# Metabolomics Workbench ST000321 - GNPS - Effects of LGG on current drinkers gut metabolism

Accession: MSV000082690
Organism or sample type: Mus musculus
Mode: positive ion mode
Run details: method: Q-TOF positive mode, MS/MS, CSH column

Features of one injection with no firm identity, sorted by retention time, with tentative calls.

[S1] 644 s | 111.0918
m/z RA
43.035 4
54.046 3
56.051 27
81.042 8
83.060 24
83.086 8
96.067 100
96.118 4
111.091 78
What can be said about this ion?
The ion is C6H11N2+.

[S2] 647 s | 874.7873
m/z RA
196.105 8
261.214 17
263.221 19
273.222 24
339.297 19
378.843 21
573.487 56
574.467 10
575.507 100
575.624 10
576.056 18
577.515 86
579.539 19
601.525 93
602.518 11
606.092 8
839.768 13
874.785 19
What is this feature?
The ion is C55H104NO6+.

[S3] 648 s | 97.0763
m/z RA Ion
41.035 10
42.033 31
42.053 9
42.068 7
56.049 100 C3H6N+
82.050 6
97.076 26 C5H9N2+ precursor
Annotation?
The ion is C5H9N2+. This scan alone may not settle the call. (p = 0.98)

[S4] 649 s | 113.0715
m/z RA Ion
48.053 7
68.057 7
69.044 100 C3H5N2+
99.046 7
Best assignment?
Tentative composition C5H9N2O+. (p = 0.59).
Ranked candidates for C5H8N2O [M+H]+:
  OCCn1ccnc1 0.47
  not listed 0.53

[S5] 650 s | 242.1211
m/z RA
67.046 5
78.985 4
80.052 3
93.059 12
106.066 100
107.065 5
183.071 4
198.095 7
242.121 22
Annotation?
The ion is C12H20NO2S+. This scan alone may not settle the call.

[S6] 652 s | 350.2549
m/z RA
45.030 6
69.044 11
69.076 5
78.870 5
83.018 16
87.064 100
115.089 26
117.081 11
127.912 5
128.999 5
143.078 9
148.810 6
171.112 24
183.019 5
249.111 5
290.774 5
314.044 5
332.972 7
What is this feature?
Small ions: 171.112 C8H15N2O2+, 69.044 C3H5N2+.

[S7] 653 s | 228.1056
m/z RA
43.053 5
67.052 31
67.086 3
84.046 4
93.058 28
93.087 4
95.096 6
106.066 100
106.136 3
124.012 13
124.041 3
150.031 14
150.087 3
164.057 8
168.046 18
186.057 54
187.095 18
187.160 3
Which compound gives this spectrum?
Tentative composition C11H18NO2S+. This spectrum alone may not be enough to confirm it.

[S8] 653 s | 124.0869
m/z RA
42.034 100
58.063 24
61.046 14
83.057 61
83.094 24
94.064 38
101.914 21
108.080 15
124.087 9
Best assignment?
The ion is C6H10N3+. This scan alone may not settle the call. Some main peaks are unassigned, so the spectrum may be mixed.

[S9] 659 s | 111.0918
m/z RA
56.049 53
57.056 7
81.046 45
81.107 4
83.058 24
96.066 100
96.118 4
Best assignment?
The ion is C6H11N2+. Some main peaks are unassigned, so the spectrum may be mixed.

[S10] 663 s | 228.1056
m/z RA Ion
93.054 10
104.016 6 C3H6NOS+
106.064 100 C7H8N+
106.131 4
109.098 7
134.078 7
168.044 28
168.080 10
168.142 4
186.057 43 C8H12NO2S+
228.109 44
Which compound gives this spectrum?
Tentative composition C11H18NO2S+. This spectrum alone may not be enough to confirm it. (p = 0.79)

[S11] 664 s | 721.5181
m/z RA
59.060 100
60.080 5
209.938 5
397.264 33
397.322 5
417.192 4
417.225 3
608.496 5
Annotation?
Small ions: 60.080 C3H10N+, 59.060 C2H7N2+.

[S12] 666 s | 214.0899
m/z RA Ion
64.002 3
77.036 19
91.050 9
97.861 4
98.904 8
106.065 100 C7H8N+
106.122 7
114.137 12
120.081 7 C8H10N+
121.088 4
134.095 12
154.052 8
168.045 16
186.075 3
196.075 4
202.054 3
214.089 31 C10H16NO2S+ precursor
Best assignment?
Tentative composition C10H16NO2S+. (p = 0.65)

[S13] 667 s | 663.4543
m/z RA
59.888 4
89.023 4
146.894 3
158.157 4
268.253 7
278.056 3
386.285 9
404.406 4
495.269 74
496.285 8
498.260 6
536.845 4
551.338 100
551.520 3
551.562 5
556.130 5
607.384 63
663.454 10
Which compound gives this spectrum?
The ion is C42H64O4P+. This scan alone may not settle the call. Some main peaks are unassigned, so the spectrum may be mixed.

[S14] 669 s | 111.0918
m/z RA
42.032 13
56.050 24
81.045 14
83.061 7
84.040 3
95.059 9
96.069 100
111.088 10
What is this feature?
The ion is C6H11N2+.

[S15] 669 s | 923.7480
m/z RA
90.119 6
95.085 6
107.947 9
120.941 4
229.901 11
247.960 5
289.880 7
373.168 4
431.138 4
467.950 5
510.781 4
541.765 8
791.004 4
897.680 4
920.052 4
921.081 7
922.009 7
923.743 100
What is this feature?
The ion is C57H104KO6+. This ion alone may not settle the call.

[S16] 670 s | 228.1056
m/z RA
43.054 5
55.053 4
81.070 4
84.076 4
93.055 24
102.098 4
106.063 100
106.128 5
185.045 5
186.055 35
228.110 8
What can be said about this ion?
The ion is C11H18NO2S+. This scan alone may not settle the call. Some main peaks are unassigned, so the spectrum may be mixed.

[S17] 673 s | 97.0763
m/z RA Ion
42.032 32
42.061 5
54.992 10
56.050 100 C3H6N+
59.981 5
63.017 4
Which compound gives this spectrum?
Tentative composition C5H9N2+. (p = 0.68)

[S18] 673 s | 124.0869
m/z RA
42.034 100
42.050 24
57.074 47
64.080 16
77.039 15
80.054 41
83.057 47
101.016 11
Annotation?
Tentative composition C6H10N3+. Some main peaks are unassigned, so the spectrum may be mixed.

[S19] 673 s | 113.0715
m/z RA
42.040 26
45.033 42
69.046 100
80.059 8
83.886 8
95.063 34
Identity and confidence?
Tentative composition C5H9N2O+.

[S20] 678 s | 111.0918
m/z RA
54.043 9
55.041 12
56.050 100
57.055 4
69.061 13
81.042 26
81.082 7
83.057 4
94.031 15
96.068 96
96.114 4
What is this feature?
The ion is C6H11N2+.

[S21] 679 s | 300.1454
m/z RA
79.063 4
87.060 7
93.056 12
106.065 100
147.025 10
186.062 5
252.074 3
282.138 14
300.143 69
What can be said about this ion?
Small ions: 106.065 C7H8N+. Formula candidates: C14H22NO6+ 0.14.

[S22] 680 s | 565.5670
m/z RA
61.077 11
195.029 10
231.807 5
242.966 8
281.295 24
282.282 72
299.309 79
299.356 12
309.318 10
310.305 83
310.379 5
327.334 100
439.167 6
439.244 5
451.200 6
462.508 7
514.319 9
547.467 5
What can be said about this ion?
Tentative composition C36H73N2O2+. This scan alone may not settle the call.

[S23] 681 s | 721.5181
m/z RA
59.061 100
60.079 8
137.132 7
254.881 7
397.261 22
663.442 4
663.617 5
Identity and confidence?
Small ions: 137.132 C10H17+, 59.061 C2H7N2+.

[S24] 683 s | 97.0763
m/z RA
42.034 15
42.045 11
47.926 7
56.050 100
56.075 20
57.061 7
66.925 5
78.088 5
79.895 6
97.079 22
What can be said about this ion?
The ion is C5H9N2+. This scan alone may not settle the call.

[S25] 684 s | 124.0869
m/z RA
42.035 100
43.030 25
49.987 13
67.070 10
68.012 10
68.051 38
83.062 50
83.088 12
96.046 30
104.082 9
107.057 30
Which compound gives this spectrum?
Tentative composition C6H10N3+. This scan alone may not settle the call. Some main peaks are unassigned, so the spectrum may be mixed.
